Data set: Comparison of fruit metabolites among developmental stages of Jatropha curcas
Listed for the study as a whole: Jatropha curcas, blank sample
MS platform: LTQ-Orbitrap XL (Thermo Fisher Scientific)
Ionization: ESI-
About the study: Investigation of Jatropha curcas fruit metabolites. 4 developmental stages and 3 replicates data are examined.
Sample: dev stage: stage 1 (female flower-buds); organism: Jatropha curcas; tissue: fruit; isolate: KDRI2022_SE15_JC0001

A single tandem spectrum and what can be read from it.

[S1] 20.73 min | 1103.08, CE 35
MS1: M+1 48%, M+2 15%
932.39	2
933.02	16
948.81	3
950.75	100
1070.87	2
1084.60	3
Tentative composition C48H31O31-. A better scan would help confirm this.
